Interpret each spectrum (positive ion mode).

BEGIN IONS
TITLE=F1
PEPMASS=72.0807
72.0807 100 precursor
55.0545 61 C4H7+ loss of NH3
57.0576 23
53.0388 3
56.0497 2
60.5201 2
69.5252 1
60.9577 1
60.0217 1
END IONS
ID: C4H10N+; most likely C4H9N as [M+H]+. No structure assigned. (p = 0.92). Retention 0.4 min.
Ranked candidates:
- Pyrrolidine, C1CCNC1 as [M+H]+, p=0.25
- 1-amino-2-methylpropan-2-ol, CC(C)(O)CN as [M+H-H2O]+, p=0.05
- other, p=0.70

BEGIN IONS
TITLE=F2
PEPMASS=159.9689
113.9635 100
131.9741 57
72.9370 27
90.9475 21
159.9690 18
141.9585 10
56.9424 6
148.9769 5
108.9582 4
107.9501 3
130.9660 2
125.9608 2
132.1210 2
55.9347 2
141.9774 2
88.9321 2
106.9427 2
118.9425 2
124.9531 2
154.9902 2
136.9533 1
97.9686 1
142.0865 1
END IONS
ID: Likely inorganic or metal-containing ion. (p = 0.80). Retention 0.5 min.

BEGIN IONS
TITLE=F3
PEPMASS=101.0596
83.0854 100
55.0545 64 C4H7+ loss of CH2O2
73.0648 58 C4H9O+ loss of CO
59.0494 22 C3H7O+ loss of C2H2O
101.0596 14 precursor
69.0335 8 C4H5O+ loss of CH4O
57.0702 6 C4H9+ loss of CO2
59.9304 5
72.9370 5
83.0489 3
73.0395 2
97.0075 2
73.0284 2
59.9407 2
90.9478 2
71.0490 2
86.9823 2
53.0024 1
END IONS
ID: C5H9O2+; most likely C5H8O2 as [M+H]+. No structure assigned. (p = 0.99). Retention 0.6 min.
Ranked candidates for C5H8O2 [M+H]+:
- Methyl methacrylate, C=C(C)C(=O)OC, p=0.20
- Tiglic acid, CC=C(C)C(=O)O, p=0.05
- other, p=0.75

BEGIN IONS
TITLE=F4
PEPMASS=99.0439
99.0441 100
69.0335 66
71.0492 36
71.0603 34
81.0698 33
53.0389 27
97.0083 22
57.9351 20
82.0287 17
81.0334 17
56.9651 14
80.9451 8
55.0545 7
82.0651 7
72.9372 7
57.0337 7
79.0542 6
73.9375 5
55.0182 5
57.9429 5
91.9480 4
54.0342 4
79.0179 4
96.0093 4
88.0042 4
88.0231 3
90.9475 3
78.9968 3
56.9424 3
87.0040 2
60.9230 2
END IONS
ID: Composition C5H7O2+; not identified further. Retention 0.4 min.

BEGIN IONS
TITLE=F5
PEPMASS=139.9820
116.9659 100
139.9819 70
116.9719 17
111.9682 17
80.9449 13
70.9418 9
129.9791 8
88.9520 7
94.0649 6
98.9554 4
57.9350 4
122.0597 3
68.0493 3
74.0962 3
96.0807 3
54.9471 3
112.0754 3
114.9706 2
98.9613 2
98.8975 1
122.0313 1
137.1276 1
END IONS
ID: Likely inorganic or metal-containing ion. (p = 0.80). Retention 0.6 min.

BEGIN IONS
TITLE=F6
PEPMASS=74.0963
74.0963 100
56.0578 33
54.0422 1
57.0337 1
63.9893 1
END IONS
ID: Composition C4H12N+; not identified further. Retention 0.5 min.

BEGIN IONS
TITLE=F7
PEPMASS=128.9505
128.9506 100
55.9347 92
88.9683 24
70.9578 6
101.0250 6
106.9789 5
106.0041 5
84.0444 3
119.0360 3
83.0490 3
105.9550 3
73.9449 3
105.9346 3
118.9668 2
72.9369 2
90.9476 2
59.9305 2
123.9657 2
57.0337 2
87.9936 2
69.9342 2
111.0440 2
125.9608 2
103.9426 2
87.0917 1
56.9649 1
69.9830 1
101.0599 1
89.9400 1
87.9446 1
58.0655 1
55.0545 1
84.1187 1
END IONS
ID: Likely inorganic or metal-containing ion. (p = 0.80). Retention 0.6 min.

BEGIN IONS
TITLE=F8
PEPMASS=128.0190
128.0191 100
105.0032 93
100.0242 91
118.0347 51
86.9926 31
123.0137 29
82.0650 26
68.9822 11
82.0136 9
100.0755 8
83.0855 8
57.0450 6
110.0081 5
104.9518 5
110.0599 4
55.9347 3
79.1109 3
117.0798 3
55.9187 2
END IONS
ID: Reads as magnesium adduct ion (MgC3H6NO3+). (p = 0.67). Retention 0.5 min.

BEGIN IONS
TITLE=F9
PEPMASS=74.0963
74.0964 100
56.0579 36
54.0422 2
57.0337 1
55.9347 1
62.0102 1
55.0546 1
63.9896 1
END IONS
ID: Composition C4H12N+; not identified further. Retention 0.6 min.

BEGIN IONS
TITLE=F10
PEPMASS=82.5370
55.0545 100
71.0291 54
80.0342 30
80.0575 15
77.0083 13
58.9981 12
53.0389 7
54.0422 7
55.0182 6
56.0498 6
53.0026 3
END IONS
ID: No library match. Formula: undetermined. Retention 0.4 min.

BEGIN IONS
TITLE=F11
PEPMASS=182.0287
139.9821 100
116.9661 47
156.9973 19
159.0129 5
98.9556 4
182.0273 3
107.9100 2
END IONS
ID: Likely inorganic or metal-containing ion. (p = 0.80). Retention 0.5 min.

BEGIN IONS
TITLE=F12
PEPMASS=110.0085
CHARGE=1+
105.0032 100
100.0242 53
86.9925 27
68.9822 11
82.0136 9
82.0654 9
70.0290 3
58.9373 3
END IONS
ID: Reads as magnesium adduct ion (MgC3H4NO2+). (p = 0.96). Retention 0.4 min.

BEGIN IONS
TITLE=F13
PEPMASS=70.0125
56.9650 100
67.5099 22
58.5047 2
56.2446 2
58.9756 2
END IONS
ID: Likely inorganic or metal-containing ion. This scan alone may not settle the call. (p = 0.78). Retention 0.6 min.

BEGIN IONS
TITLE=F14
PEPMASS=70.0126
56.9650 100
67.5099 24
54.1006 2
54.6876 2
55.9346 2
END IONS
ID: Likely inorganic or metal-containing ion. (p = 0.80). Retention 0.5 min.

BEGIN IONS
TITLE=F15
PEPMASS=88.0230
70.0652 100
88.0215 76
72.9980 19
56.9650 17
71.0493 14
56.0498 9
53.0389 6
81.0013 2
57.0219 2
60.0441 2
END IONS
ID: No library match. Formula: undetermined. Fragments with one fitting formula: 56.0498 C3H6N+. Retention 0.6 min.

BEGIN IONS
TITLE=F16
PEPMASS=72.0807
72.0807 100 precursor
55.0545 58 C4H7+ loss of NH3
57.0576 19
56.0498 3 C3H6N+ loss of CH4
53.0388 2
60.5201 1
61.0654 1
END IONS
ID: C4H10N+; most likely C4H9N as [M+H]+. No structure assigned. (p = 0.92). Retention 0.5 min.
Ranked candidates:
- Pyrrolidine, C1CCNC1 as [M+H]+, p=0.25
- 1-amino-2-methylpropan-2-ol, CC(C)(O)CN as [M+H-H2O]+, p=0.05
- other, p=0.70

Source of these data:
Sample origin: Homo sapiens
Sample: method: LC-MS/MS positive, data-dependent MS2 setting IE0; material: saliva
Title: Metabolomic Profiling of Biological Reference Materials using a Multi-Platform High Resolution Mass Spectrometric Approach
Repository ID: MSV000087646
